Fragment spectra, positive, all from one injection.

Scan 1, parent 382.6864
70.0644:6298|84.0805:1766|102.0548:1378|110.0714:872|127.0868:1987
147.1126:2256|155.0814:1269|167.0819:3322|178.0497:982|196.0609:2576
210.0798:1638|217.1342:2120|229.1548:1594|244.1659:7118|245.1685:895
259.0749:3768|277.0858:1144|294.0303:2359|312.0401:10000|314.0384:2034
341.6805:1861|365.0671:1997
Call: Fragments with one fitting formula: 167.0819 C8H11N2O2+, 155.0814 C7H11N2O2+, 147.1126 C6H15N2O2+, 127.0868 C6H11N2O+, 110.0714 C5H8N3+, 102.0548 C4H8NO2+, 84.0805 C5H10N+. Possible markers: 84.0805 (lysine or pipecolate immonium). No formula scored well. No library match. Retention 76 s.

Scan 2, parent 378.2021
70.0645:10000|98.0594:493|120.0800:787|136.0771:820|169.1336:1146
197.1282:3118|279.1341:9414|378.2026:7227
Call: [M+H]+ of C19H27N3O5; a weak lead is Val-Pro-Tyr, CC(C)C(N)C(=O)N1CCCC1C(=O)NC(Cc1ccc(O)cc1)C(=O)O or something close to it. Estimated probability 0.67. Retention 76 s.
Structure candidates for C19H27N3O5 [M+H]+, most likely first: Val-Pro-Tyr, CC(C)C(N)C(=O)N1CCCC1C(=O)NC(Cc1ccc(O)cc1)C(=O)O: 67%; other: 33%
Fragment ions: 70.0645: C4H8N+; 98.0594: C5H8NO+; 120.0800: C8H10N+; 169.1336: C9H17N2O+; 197.1282: C10H17N2O2+; 279.1341: C14H19N2O4+; 378.2026: C19H28N3O5+ (precursor)

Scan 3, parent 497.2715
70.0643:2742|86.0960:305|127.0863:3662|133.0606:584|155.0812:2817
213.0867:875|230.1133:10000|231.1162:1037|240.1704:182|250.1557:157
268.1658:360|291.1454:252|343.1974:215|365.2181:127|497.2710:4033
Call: [M+H]+ of C22H36N6O7; a weak lead is CCC(C)C(NC(=O)C1CCCN1C(=O)CN)C(=O)N1CCCC1C(=O)NC(CC(N)=O)C(=O)O or something close to it. Likely class: Polypeptides. Estimated probability 0.52. Retention 79 s.
Structure candidates for C22H36N6O7 [M+H]+, most likely first: CCC(C)C(NC(=O)C1CCCN1C(=O)CN)C(=O)N1CCCC1C(=O)NC(CC(N)=O)C(=O)O: 20%; CC(C)CC(NC(=O)C1CCCN1C(=O)CN)C(=O)N1CCCC1C(=O)NC(CC(N)=O)C(=O)O (in silico): 6%; other: 74%
Fragment ions: 70.0643: C4H8N+; 127.0863: C6H11N2O+; 133.0606: C4H9N2O3+; 155.0812: C7H11N2O2+; 213.0867: C9H13N2O4+; 230.1133: C9H16N3O4+; 497.2710: C22H37N6O7+ (precursor)

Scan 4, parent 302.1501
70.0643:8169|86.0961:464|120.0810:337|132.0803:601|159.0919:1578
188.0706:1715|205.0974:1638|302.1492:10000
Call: [M+H]+ of C16H19N3O3; a weak lead is prolyltryptophan, O=C(O)C(Cc1c[nH]c2ccccc12)NC(=O)C1CCCN1 or something close to it. Likely class: Carboxylic acids and derivatives. Estimated probability 0.66. Retention 80 s.
Structure candidates for C16H19N3O3 [M+H]+, most likely first: prolyltryptophan, O=C(O)C(Cc1c[nH]c2ccccc12)NC(=O)C1CCCN1: 66%; other: 34%
Fragment ions: 70.0643: C4H8N+; 86.0961: C5H12N+; 120.0810: C8H10N+; 132.0803: C9H10N+; 159.0919: C10H11N2+; 188.0706: C11H10NO2+; 205.0974: C11H13N2O2+; 302.1492: C16H20N3O3+ (precursor)

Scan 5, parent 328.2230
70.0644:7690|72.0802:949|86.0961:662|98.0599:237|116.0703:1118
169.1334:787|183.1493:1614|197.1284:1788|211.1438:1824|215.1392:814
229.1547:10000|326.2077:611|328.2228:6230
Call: [M+H]+ of C16H29N3O4; a weak lead is Diprotin B, CC(C)CC(NC(=O)C1CCCN1C(=O)C(N)C(C)C)C(=O)O or something close to it. Likely class: Carboxylic acids and derivatives. Estimated probability 0.52. Retention 81 s.
Structure candidates for C16H29N3O4 [M+H]+, most likely first: Diprotin B, CC(C)CC(NC(=O)C1CCCN1C(=O)C(N)C(C)C)C(=O)O: 30%; CCC(C)C(NC(=O)C1CCCN1C(=O)C(N)C(C)C)C(=O)O: 11%; other: 59%
Fragment ions: 70.0644: C4H8N+; 72.0802: C4H10N+; 86.0961: C5H12N+; 116.0703: C5H10NO2+; 169.1334: C9H17N2O+; 183.1493: C10H19N2O+; 197.1284: C10H17N2O2+; 211.1438: C11H19N2O2+; 215.1392: C10H19N2O3+; 229.1547: C11H21N2O3+; 328.2228: C16H30N3O4+ (precursor)

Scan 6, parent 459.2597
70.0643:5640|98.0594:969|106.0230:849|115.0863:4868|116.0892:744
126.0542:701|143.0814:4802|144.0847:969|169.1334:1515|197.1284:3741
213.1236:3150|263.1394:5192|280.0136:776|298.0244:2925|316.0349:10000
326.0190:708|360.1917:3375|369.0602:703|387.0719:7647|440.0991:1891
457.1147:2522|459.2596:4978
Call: C24H35N4O5+; most likely C24H34N4O5 as [M+H]+. No structure assigned. Likely class: Polypeptides. Estimated probability 0.98. Retention 85 s.
Structure candidates for C24H34N4O5 [M+H]+, most likely first: CC(C)C(N)C(=O)N1CCCC1C(=O)N1CCCC1C(=O)NC(Cc1ccccc1)C(=O)O (in silico): 18%; other: 82%
Fragment ions: 70.0643: C4H8N+; 98.0594: C5H8NO+; 115.0863: C5H11N2O+; 126.0542: C6H8NO2+; 143.0814: C6H11N2O2+; 169.1334: C9H17N2O+; 197.1284: C10H17N2O2+; 213.1236: C10H17N2O3+; 263.1394: C14H19N2O3+; 360.1917: C19H26N3O4+; 459.2596: C24H35N4O5+ (precursor)

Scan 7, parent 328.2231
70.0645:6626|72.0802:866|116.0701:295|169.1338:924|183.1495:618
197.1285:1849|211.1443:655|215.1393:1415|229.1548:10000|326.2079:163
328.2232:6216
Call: [M+H]+ of C16H29N3O4; a weak lead is Diprotin B, CC(C)CC(NC(=O)C1CCCN1C(=O)C(N)C(C)C)C(=O)O or something close to it. Likely class: Carboxylic acids and derivatives. Estimated probability 0.52. Retention 113 s.
Structure candidates for C16H29N3O4 [M+H]+, most likely first: Diprotin B, CC(C)CC(NC(=O)C1CCCN1C(=O)C(N)C(C)C)C(=O)O: 30%; CCC(C)C(NC(=O)C1CCCN1C(=O)C(N)C(C)C)C(=O)O: 11%; other: 59%
Fragment ions: 70.0645: C4H8N+; 72.0802: C4H10N+; 169.1338: C9H17N2O+; 183.1495: C10H19N2O+; 197.1285: C10H17N2O2+; 211.1443: C11H19N2O2+; 215.1393: C10H19N2O3+; 229.1548: C11H21N2O3+; 328.2232: C16H30N3O4+ (precursor)

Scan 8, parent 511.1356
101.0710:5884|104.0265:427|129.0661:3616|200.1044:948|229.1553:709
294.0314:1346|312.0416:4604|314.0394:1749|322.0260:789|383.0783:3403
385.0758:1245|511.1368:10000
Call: Fragments with one fitting formula: 129.0661 C5H9N2O2+, 101.0710 C4H9N2O+. No formula scored well. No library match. Retention 122 s.

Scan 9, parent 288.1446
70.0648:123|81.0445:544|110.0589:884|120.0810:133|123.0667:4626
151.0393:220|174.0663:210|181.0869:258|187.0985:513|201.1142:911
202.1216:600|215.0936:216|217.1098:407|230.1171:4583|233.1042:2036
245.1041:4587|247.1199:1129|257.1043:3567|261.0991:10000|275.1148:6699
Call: Fragments with one fitting formula: 123.0667 C5H7N4+, 81.0445 C4H5N2+. No formula scored well. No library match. Retention 123 s.

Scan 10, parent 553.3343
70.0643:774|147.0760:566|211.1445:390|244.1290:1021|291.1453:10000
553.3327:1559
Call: Ion formula probably C26H45N6O7+. This spectrum alone may not be enough to confirm it. Estimated probability 0.69. Retention 133 s.
Structure candidates for C26H44N6O7 [M+H]+, most likely first: CC(C)CC(N)C(=O)N1CCCC1C(=O)NC(C(=O)N1CCCC1C(=O)NC(CCC(N)=O)C(=O)O)C(C)C: 22%; other: 78%
Fragment ions: 70.0643: C4H8N+; 147.0760: C5H11N2O3+; 244.1290: C10H18N3O4+; 291.1453: C14H19N4O3+; 553.3327: C26H45N6O7+ (precursor)

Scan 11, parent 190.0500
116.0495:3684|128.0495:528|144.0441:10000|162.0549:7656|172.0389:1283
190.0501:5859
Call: Likely Kynurenic acid, O=C(O)c1cc(=O)c2ccccc2[nH]1 (C10H7NO3, [M+H]+). Likely class: Quinolines and derivatives. Estimated probability 0.76. Retention 146 s.
Structure candidates for C10H7NO3 [M+H]+, most likely first: Kynurenic acid, O=C(O)c1cc(=O)c2ccccc2[nH]1: 76%; 8-hydroxy-2-quinolinecarboxylic acid, O=C(O)c1ccc2cccc(O)c2n1: 5%; other: 19%
Fragment ions: 116.0495: C8H6N+; 128.0495: C9H6N+; 144.0441: C9H6NO+; 162.0549: C9H8NO2+; 172.0389: C10H6NO2+; 190.0501: C10H8NO3+ (precursor)

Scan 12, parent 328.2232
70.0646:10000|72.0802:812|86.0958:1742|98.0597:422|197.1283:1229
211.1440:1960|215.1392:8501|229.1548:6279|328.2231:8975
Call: [M+H]+ of C16H29N3O4; a weak lead is CCC(C)C(NC(=O)C1CCCN1C(=O)C(N)C(C)C)C(=O)O or something close to it. Estimated probability 0.52. Retention 159 s.
Structure candidates for C16H29N3O4 [M+H]+, most likely first: Ile-Pro-Val, CCC(C)C(N)C(=O)N1CCCC1C(=O)NC(C(=O)O)C(C)C: 28%; Leu-Pro-Val, CC(C)CC(N)C(=O)N1CCCC1C(=O)NC(C(=O)O)C(C)C: 10%; CCC(C)C(NC(=O)C1CCCN1C(=O)C(N)C(C)C)C(=O)O: 3%; other: 59%
Fragment ions: 70.0646: C4H8N+; 72.0802: C4H10N+; 86.0958: C5H12N+; 98.0597: C5H8NO+; 197.1283: C10H17N2O2+; 211.1440: C11H19N2O2+; 215.1392: C10H19N2O3+; 229.1548: C11H21N2O3+; 328.2231: C16H30N3O4+ (precursor)

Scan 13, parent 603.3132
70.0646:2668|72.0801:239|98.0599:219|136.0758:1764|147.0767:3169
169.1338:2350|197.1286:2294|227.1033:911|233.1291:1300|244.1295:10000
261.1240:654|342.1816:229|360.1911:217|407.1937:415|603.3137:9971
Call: [M+H]+ of C29H42N6O8; probably CC(C)C(N)C(=O)N1CCCC1C(=O)NC(Cc1ccc(O)cc1)C(=O)N1CCCC1C(=O)NC(CCC(N)=O)C(=O)O or a near isomer. Likely class: Polypeptides. Estimated probability 0.79. Retention 176 s.
Structure candidates for C29H42N6O8 [M+H]+, most likely first: CC(C)C(N)C(=O)N1CCCC1C(=O)NC(Cc1ccc(O)cc1)C(=O)N1CCCC1C(=O)NC(CCC(N)=O)C(=O)O: 79%; other: 21%
Fragment ions: 70.0646: C4H8N+; 136.0758: C8H10NO+; 147.0767: C5H11N2O3+; 169.1338: C9H17N2O+; 197.1286: C10H17N2O2+; 233.1291: C13H17N2O2+; 244.1295: C10H18N3O4+; 261.1240: C14H17N2O3+; 603.3137: C29H43N6O8+ (precursor)

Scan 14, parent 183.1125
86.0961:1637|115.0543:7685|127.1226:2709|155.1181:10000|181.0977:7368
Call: Ion formula probably C9H15N2O2+. This scan alone may not settle the call. Retention 176 s.

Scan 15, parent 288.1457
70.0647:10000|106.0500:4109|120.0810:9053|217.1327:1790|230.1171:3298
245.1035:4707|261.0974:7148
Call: Fragments with one fitting formula: 120.0810 C8H10N+, 106.0500 C3H8NO3+. Possible markers: 120.0810 (phenylalanine immonium). No formula scored well. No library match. Retention 183 s.

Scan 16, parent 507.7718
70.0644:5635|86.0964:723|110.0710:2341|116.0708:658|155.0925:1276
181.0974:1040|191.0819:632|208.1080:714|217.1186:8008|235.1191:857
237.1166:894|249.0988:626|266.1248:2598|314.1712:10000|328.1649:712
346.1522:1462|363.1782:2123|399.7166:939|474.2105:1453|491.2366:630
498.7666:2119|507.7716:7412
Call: Fragments with one fitting formula: 155.0925 C6H11N4O+, 116.0708 C5H10NO2+, 110.0710 C5H8N3+, 86.0964 C5H12N+. Possible markers: 110.0710 (histidine immonium). No formula scored well. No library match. Retention 197 s.

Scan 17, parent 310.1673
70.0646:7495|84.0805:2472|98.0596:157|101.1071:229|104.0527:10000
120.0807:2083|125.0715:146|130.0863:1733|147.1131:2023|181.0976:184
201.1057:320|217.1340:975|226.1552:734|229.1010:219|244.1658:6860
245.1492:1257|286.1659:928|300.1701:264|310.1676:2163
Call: Fragments with one fitting formula: 130.0863 C6H12NO2+, 120.0807 C8H10N+, 84.0805 C5H10N+. Possible markers: 120.0807 (phenylalanine immonium), 84.0805 (lysine or pipecolate immonium). No formula scored well. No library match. Retention 221 s.

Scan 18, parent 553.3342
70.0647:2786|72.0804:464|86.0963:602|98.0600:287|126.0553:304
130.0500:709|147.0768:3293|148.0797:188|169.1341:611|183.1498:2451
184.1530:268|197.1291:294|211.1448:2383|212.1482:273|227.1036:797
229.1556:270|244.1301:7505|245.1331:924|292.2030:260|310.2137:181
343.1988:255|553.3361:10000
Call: [M+H]+ of C26H44N6O7; a weak lead is CC(C)CC(N)C(=O)N1CCCC1C(=O)NC(C(=O)N1CCCC1C(=O)NC(CCC(N)=O)C(=O)O)C(C)C or something close to it. Estimated probability 0.54. Retention 222 s.
Structure candidates for C26H44N6O7 [M+H]+, most likely first: CC(C)CC(N)C(=O)N1CCCC1C(=O)NC(C(=O)N1CCCC1C(=O)NC(CCC(N)=O)C(=O)O)C(C)C: 54%; other: 46%
Fragment ions: 70.0647: C4H8N+; 72.0804: C4H10N+; 86.0963: C5H12N+; 126.0553: C6H8NO2+; 130.0500: C5H8NO3+; 147.0768: C5H11N2O3+; 169.1341: C9H17N2O+; 183.1498: C10H19N2O+; 211.1448: C11H19N2O2+; 244.1301: C10H18N3O4+; 553.3361: C26H45N6O7+ (precursor)

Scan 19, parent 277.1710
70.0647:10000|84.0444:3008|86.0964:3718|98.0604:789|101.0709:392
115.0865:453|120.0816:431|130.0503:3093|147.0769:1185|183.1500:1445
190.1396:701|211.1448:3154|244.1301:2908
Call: Fragments with one fitting formula: 98.0604 C5H8NO+, 86.0964 C5H12N+, 84.0444 C4H6NO+, 70.0647 C4H8N+. Possible markers: 86.0964 (leucine or isoleucine immonium), 84.0444 (glutamate or glutamine fragment), 70.0647 (proline immonium). No formula scored well. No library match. Retention 224 s.

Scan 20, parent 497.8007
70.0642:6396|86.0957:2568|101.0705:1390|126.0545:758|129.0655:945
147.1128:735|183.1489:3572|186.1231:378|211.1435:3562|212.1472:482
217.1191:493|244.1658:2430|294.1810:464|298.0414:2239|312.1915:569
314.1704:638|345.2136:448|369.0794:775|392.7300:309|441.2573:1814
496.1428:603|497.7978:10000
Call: Fragments with one fitting formula: 147.1128 C6H15N2O2+, 129.0655 C5H9N2O2+, 101.0705 C4H9N2O+. No formula scored well. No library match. Retention 226 s.

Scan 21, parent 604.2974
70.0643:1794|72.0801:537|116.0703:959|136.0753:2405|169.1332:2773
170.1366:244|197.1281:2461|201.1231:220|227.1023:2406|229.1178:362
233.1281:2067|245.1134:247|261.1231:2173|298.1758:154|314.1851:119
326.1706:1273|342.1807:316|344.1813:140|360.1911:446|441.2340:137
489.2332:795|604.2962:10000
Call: [M+H]+ of C29H41N5O9; probably beta-casochemotide-1, CC(C)C(NC(=O)C1CCCN1C(=O)C(N)Cc1ccc(O)cc1)C(=O)NC(CCC(=O)O)C(=O)N1CCCC1C(=O)O or a near isomer. Estimated probability 0.76. Retention 230 s.
Structure candidates for C29H41N5O9 [M+H]+, most likely first: beta-casochemotide-1, CC(C)C(NC(=O)C1CCCN1C(=O)C(N)Cc1ccc(O)cc1)C(=O)NC(CCC(=O)O)C(=O)N1CCCC1C(=O)O: 76%; other: 24%
Fragment ions: 70.0643: C4H8N+; 72.0801: C4H10N+; 116.0703: C5H10NO2+; 136.0753: C8H10NO+; 169.1332: C9H17N2O+; 197.1281: C10H17N2O2+; 201.1231: C9H17N2O3+; 227.1023: C10H15N2O4+; 229.1178: C10H17N2O4+; 233.1281: C13H17N2O2+; 245.1134: C10H17N2O5+; 261.1231: C14H17N2O3+; 298.1758: C14H24N3O4+; 326.1706: C15H24N3O5+; 342.1807: C19H24N3O3+; 344.1813: C15H26N3O6+; 360.1911: C19H26N3O4+; 441.2340: C20H33N4O7+; 489.2332: C24H33N4O7+; 604.2962: C29H42N5O9+ (precursor)

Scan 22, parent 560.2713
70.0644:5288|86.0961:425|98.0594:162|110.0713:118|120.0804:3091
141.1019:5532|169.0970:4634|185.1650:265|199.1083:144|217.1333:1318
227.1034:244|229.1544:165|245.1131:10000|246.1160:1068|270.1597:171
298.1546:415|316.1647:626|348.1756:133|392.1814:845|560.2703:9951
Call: [M+H]+ of C27H37N5O8; probably CC(N)C(=O)N1CCCC1C(=O)NC(Cc1ccccc1)C(=O)N1CCCC1C(=O)NC(CCC(=O)O)C(=O)O or a near isomer. Estimated probability 0.76. Retention 233 s.
Structure candidates for C27H37N5O8 [M+H]+, most likely first: CC(N)C(=O)N1CCCC1C(=O)NC(Cc1ccccc1)C(=O)N1CCCC1C(=O)NC(CCC(=O)O)C(=O)O: 76%; other: 24%
Fragment ions: 70.0644: C4H8N+; 86.0961: C5H12N+; 120.0804: C8H10N+; 141.1019: C7H13N2O+; 169.0970: C8H13N2O2+; 217.1333: C13H17N2O+; 245.1131: C10H17N2O5+; 298.1546: C17H20N3O2+; 316.1647: C17H22N3O3+; 392.1814: C19H26N3O6+; 560.2703: C27H38N5O8+ (precursor)

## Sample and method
Organism or sample type: Burkholderia thailandensis
MS platform: impact II
Preparation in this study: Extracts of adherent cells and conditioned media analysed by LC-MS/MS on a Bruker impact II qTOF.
Study design: Murine airway epithelial LA-4 cells and RAW264.7 macrophages were exposed to Burkholderia thailandensis at two multiplicities of infection and sampled at several times after exposure. Cell extracts and conditioned media were profiled by LC-MS/MS, alongside bacterial monocultures and unexposed cells.
Strain: E264
Material: bacterial culture extract
Study: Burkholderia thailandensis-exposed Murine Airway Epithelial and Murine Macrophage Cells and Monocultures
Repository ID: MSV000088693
